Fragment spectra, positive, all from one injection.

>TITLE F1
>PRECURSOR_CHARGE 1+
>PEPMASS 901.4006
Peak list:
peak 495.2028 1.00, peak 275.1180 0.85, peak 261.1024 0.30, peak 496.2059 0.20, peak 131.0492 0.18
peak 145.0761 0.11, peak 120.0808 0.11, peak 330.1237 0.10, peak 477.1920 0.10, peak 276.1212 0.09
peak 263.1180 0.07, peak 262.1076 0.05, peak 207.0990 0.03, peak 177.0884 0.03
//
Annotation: Low-mass fragments fit 145.0761 C9H9N2+, 120.0808 C8H10N+. RT 298 s.

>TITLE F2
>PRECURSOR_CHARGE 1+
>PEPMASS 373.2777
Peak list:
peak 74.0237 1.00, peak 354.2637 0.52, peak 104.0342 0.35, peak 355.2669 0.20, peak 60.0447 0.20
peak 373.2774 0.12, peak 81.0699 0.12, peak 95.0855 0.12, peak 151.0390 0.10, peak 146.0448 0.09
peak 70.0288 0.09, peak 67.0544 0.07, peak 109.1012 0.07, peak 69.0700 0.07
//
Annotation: Low-mass fragments fit 146.0448 C5H8NO4+, 109.1012 C8H13+, 104.0342 C3H6NO3+, 95.0855 C7H11+, 81.0699 C6H9+, 74.0237 C2H4NO2+, 70.0288 C3H4NO+, 69.0700 C5H9+, 67.0544 C5H7+, 60.0447 C2H6NO+. RT 300 s.

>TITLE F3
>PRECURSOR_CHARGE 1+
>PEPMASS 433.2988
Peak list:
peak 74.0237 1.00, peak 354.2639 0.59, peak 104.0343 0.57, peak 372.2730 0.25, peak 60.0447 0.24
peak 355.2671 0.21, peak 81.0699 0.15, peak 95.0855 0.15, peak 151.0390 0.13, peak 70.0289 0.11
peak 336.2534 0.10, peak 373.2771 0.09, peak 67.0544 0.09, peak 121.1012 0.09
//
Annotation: Likely 4-acetyloxy-2-amino-3,5,14-trihydroxyicos-6-enoic acid, CCCCCCC(O)CCCCCCC=CC(O)C(OC(C)=O)C(O)C(N)C(=O)O or a close isomer (C22H41NO7, [M+H]+). The selected precursor is its M+1 isotope peak. RT 304 s.

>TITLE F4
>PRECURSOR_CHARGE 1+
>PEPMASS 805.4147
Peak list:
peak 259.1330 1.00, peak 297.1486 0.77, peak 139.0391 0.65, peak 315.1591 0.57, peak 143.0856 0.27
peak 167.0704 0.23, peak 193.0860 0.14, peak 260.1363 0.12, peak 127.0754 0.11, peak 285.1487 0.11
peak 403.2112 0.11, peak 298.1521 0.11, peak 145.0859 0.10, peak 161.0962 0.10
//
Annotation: Ion formula probably C46H61O12+. RT 308 s.
Fragment ions: 127.0754 = C7H11O2+; 139.0391 = C7H7O3+; 143.0856 = C11H11+; 145.0859 = C7H13O3+; 161.0962 = C11H13O+; 167.0704 = C9H11O3+; 193.0860 = C11H13O3+; 259.1330 = C16H19O3+; 285.1487 = C18H21O3+; 297.1486 = C19H21O3+; 315.1591 = C19H23O4+; 403.2112 = C23H31O6+
Candidates for C23H30O6 [2M+H]+, with the chance of each: 0.30 Citreoviridin, COc1cc(=O)oc(C=CC=CC=CC(C)=CC2(C)OC(C)C(C)(O)C2O)c1C; 0.20 Citreoviridin 1b, COc1cc(C=CC=CC=CC(C)=CC2(C)OC(C)C(C)(O)C2O)oc(=O)c1C; 0.50 not listed

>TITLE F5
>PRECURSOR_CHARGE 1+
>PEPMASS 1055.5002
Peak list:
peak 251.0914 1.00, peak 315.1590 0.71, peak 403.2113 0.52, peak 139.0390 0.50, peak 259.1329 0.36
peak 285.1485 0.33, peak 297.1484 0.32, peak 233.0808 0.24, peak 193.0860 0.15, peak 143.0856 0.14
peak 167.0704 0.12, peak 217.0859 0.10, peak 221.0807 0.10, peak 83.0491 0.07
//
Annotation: Low-mass fragments fit 143.0856 C11H11+, 139.0390 C7H7O3+, 83.0491 C5H7O+. RT 309 s.

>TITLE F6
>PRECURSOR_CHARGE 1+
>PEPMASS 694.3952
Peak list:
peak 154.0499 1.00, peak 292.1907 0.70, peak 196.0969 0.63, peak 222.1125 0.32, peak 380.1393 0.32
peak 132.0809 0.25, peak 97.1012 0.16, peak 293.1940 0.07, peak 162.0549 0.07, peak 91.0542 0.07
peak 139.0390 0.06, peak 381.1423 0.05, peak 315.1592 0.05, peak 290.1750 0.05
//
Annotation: Low-mass fragments fit 154.0499 C7H8NO3+, 139.0390 C7H7O3+, 132.0809 C9H10N+, 97.1012 C7H13+, 91.0542 C7H7+. RT 310 s.

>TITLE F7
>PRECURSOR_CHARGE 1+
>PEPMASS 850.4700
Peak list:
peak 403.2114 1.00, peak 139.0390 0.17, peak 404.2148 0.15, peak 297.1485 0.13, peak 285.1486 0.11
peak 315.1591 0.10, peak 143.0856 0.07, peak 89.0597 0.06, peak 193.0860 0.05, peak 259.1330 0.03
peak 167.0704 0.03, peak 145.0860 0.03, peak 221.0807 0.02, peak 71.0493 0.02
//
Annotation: Low-mass fragments fit 143.0856 C11H11+, 139.0390 C7H7O3+, 89.0597 C4H9O2+. RT 314 s.

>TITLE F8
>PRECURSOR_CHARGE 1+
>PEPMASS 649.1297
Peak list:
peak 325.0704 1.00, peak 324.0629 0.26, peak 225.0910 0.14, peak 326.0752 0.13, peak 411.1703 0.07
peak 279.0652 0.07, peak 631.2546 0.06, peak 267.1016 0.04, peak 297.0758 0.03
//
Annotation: The ion at 325.0704 would be the monomer if this is a proton-bound dimer. Tentative formulas, best first: C31H25N2O14+, score 0.32. RT 314 s.

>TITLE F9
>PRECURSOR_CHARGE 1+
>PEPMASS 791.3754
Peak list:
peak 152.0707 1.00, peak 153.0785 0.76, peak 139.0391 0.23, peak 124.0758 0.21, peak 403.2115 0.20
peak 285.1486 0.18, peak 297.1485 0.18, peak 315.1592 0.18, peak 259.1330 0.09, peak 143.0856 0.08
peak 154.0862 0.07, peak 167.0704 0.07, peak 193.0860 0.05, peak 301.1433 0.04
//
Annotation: Low-mass fragments fit 154.0862 C8H12NO2+, 152.0707 C8H10NO2+, 143.0856 C11H11+, 139.0391 C7H7O3+, 124.0758 C7H10NO+. RT 315 s.

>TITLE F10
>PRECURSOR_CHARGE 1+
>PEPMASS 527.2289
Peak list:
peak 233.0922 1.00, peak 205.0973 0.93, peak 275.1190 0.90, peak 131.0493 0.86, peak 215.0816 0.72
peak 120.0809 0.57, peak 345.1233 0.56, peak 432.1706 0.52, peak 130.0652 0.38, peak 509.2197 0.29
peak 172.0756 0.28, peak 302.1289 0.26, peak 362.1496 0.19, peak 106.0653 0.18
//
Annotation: Likely formula C30H30N4O5 ([M+H]+, ion C30H31N4O5+). Class: Carboxylic acids and derivatives. RT 315 s.
Fragment ions: 106.0653 = C7H8N+; 120.0809 = C8H10N+; 130.0652 = C9H8N+; 131.0493 = C9H7O+; 172.0756 = C11H10NO+; 205.0973 = C11H13N2O2+; 215.0816 = C12H11N2O2+; 233.0922 = C12H13N2O3+; 275.1190 = C18H15N2O+; 302.1289 = C19H16N3O+; 345.1233 = C21H17N2O3+; 362.1496 = C21H20N3O3+; 432.1706 = C28H22N3O2+ (C2H9NO3 lost); 509.2197 = C30H29N4O4+ (H2O lost)

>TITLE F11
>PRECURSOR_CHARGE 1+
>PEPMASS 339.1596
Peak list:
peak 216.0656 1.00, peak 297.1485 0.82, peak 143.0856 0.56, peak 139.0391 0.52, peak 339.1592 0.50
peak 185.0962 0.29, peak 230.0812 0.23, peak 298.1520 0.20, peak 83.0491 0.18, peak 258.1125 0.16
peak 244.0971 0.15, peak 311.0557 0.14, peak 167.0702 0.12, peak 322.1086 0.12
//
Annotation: Ion formula probably C21H23O4+. RT 317 s.
Fragment ions: 83.0491 = C5H7O+; 139.0391 = C7H7O3+; 143.0856 = C11H11+; 167.0702 = C9H11O3+; 185.0962 = C13H13O+; 297.1485 = C19H21O3+ (C2H2O lost); 339.1592 = C21H23O4+ precursor

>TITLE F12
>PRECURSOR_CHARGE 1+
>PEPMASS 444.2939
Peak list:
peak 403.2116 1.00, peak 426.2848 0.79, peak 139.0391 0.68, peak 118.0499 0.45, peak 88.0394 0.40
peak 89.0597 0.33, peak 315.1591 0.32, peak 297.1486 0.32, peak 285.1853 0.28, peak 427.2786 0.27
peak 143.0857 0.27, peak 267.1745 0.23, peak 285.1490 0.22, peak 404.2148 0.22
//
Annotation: Neutral losses: H2O to 426.2848. Low-mass fragments fit 143.0857 C11H11+, 139.0391 C7H7O3+, 118.0499 C4H8NO3+, 89.0597 C4H9O2+, 88.0394 C3H6NO2+. Often a marker: 89.0597 (polyethylene glycol unit); isomers are possible. RT 320 s.

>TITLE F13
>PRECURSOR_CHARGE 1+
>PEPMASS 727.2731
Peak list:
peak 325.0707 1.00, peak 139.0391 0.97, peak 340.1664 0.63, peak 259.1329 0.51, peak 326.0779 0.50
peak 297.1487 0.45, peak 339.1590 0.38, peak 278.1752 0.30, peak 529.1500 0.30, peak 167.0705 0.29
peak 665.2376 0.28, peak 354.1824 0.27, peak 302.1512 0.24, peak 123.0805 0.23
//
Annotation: Tentative formulas, best first: C41H43O12+, score 0.20. Low-mass fragments fit 139.0391 C7H7O3+, 123.0805 C8H11O+. RT 321 s.

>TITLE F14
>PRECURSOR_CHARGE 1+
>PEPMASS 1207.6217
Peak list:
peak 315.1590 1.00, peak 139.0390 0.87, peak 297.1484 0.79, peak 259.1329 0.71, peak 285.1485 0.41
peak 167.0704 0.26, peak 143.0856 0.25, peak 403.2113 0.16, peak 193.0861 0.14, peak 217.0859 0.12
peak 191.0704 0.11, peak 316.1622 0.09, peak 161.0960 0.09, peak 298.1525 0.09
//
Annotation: Low-mass fragments fit 143.0856 C11H11+, 139.0390 C7H7O3+. RT 321 s.

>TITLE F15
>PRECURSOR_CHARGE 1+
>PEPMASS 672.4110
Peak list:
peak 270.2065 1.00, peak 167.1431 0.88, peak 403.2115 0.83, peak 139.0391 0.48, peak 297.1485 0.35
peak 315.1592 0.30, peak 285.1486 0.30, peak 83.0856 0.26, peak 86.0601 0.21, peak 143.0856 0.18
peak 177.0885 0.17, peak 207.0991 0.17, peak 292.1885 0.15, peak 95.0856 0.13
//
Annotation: Ion formula probably C38H58NO9+. RT 322 s.
Fragment ions: 83.0856 = C6H11+; 86.0601 = C4H8NO+; 95.0856 = C7H11+; 139.0391 = C7H7O3+; 143.0856 = C11H11+; 167.1431 = C11H19O+; 270.2065 = C15H28NO3+; 285.1486 = C18H21O3+; 297.1485 = C19H21O3+; 315.1592 = C19H23O4+; 403.2115 = C23H31O6+

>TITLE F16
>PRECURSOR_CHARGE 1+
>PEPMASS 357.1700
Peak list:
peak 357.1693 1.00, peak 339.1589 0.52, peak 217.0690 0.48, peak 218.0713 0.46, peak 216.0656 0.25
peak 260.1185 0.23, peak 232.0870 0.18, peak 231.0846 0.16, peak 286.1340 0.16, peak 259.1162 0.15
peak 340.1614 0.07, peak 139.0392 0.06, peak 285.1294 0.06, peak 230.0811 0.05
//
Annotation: The ion is C21H25O5+. This scan alone may not settle the call. RT 323 s.

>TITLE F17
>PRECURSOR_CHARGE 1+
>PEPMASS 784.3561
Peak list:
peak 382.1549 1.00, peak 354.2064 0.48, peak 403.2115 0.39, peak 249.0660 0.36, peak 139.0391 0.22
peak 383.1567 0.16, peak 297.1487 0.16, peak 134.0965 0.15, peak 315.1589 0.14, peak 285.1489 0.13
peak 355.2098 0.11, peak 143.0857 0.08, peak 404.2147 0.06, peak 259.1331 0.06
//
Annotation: Low-mass fragments fit 143.0857 C11H11+, 139.0391 C7H7O3+, 134.0965 C9H12N+. RT 324 s.

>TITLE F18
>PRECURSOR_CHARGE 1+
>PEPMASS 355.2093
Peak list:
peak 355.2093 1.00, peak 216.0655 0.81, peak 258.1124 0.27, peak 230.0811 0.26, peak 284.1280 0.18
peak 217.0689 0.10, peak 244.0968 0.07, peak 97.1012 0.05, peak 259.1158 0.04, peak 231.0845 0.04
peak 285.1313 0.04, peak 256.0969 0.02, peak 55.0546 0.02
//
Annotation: Ion formula probably C22H28NO3+. The selected precursor is its M+1 isotope peak. RT 325 s.

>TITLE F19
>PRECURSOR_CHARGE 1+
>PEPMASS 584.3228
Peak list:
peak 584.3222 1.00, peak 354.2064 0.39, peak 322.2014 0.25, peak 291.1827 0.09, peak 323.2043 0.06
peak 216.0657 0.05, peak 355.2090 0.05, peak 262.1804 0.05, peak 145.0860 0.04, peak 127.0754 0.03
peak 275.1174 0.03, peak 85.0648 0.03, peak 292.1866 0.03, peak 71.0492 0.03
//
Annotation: Tentative formulas, best first: C28H51NNaO8S+, score 0.15. Low-mass fragments fit 145.0860 C7H13O3+, 127.0754 C7H11O2+, 85.0648 C5H9O+, 71.0492 C4H7O+. RT 326 s.

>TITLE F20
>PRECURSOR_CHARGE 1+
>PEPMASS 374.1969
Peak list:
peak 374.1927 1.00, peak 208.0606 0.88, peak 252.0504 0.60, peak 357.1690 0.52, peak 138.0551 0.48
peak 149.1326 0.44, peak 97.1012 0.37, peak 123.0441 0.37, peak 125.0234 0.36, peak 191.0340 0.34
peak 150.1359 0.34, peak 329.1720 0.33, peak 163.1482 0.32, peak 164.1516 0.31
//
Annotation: Low-mass fragments fit 163.1482 C12H19+, 149.1326 C11H17+, 138.0551 C7H8NO2+, 125.0234 C6H5O3+, 123.0441 C7H7O2+, 97.1012 C7H13+. RT 329 s.

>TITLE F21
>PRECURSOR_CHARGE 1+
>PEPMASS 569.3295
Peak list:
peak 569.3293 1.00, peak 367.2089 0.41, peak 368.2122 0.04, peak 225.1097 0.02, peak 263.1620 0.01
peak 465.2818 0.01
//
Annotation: Likely formula C28H50O10 ([M+Na]+, ion C28H50NaO10+). Another ion of the same compound would help confirm this. RT 329 s.
Fragment ions: 225.1097 = C10H18NaO4+; 367.2089 = C18H32NaO6+; 569.3293 = C28H50NaO10+ precursor

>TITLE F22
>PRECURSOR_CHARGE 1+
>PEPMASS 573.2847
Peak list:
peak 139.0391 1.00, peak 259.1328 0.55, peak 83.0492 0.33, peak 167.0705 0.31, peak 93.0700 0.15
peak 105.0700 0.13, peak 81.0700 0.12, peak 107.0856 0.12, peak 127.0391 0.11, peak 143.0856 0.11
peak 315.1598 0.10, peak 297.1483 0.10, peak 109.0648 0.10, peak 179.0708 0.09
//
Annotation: Ion formula probably C30H46NaO7S+. The call may need more than this one scan. RT 332 s.
Fragment ions: 81.0700 = C6H9+; 83.0492 = C5H7O+; 93.0700 = C7H9+; 105.0700 = C8H9+; 107.0856 = C8H11+; 109.0648 = C7H9O+; 127.0391 = C6H7O3+; 139.0391 = C7H7O3+; 143.0856 = C11H11+; 167.0705 = C9H11O3+; 179.0708 = C10H11O3+; 259.1328 = C16H19O3+; 297.1483 = C19H21O3+

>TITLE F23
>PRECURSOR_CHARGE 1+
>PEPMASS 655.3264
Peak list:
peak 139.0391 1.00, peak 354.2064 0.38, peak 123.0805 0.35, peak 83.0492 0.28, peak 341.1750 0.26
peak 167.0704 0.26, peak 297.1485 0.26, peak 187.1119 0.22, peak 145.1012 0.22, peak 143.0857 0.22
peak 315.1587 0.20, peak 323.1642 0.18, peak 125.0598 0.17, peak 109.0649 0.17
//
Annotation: Low-mass fragments fit 145.1012 C11H13+, 143.0857 C11H11+, 139.0391 C7H7O3+, 125.0598 C7H9O2+, 123.0805 C8H11O+, 109.0649 C7H9O+, 83.0492 C5H7O+. RT 333 s.

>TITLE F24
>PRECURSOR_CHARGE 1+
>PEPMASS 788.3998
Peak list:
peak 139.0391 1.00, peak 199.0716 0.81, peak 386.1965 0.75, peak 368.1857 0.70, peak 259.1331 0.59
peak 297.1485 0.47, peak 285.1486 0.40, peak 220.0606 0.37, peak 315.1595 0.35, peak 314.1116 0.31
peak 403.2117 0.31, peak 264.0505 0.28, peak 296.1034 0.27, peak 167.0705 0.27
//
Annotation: Low-mass fragments fit 139.0391 C7H7O3+. RT 335 s.

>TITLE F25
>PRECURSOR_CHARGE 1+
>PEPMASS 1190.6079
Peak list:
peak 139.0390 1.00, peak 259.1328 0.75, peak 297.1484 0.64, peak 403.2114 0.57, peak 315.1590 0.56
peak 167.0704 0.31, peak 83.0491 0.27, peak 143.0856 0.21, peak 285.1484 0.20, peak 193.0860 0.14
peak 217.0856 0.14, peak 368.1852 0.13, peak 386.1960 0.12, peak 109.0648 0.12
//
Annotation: Low-mass fragments fit 143.0856 C11H11+, 139.0390 C7H7O3+, 109.0648 C7H9O+, 83.0491 C5H7O+. RT 336 s.

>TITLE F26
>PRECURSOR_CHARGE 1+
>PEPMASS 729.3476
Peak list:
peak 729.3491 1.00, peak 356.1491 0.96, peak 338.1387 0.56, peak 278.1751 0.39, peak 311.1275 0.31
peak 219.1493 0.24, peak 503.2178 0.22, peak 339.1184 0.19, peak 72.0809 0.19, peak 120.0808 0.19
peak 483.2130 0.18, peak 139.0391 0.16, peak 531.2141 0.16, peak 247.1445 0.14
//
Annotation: Low-mass fragments fit 139.0391 C7H7O3+, 120.0808 C8H10N+, 72.0809 C4H10N+. Often a marker: 120.0808 (phenylalanine immonium); isomers are possible. RT 336 s.

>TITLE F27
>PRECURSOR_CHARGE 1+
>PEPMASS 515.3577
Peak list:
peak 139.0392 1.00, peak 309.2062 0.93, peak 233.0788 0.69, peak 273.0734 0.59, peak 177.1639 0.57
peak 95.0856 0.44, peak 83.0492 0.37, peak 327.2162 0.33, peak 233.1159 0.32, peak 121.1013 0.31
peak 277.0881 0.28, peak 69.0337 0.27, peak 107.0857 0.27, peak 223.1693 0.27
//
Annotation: Ion formula probably C28H51O8+. RT 338 s.
Fragment ions: 69.0337 = C4H5O+; 83.0492 = C5H7O+; 95.0856 = C7H11+; 107.0857 = C8H11+; 121.1013 = C9H13+; 139.0392 = C7H7O3+; 177.1639 = C13H21+; 223.1693 = C14H23O2+; 309.2062 = C18H29O4+; 327.2162 = C18H31O5+

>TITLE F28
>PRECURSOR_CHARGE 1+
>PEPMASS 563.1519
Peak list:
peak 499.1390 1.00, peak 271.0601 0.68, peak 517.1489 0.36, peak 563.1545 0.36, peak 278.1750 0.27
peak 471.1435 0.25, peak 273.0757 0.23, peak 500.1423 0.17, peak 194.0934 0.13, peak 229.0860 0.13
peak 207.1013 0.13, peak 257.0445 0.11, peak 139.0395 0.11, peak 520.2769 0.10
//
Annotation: Low-mass fragments fit 139.0395 C7H7O3+. RT 338 s.

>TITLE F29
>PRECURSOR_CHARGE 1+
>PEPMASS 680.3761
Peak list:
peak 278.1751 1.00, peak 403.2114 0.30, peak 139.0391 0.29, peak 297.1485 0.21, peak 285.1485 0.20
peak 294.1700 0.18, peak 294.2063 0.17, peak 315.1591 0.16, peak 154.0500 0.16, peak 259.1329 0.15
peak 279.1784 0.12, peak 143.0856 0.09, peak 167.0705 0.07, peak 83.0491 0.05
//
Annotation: Tentative formulas, best first: C34H54N3O11+, score 0.13. Low-mass fragments fit 154.0500 C7H8NO3+, 143.0856 C11H11+, 139.0391 C7H7O3+, 83.0491 C5H7O+. RT 338 s.

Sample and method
Organism listed for the study: Alternaria
MS platform: Q Exactive
Study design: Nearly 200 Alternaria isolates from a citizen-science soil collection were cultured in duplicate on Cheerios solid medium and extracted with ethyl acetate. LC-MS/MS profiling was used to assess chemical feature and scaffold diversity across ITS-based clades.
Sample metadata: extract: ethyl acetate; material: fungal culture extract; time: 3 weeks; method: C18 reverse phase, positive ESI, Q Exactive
Data set: Chemical and Genetic Fungal Diversity
Repository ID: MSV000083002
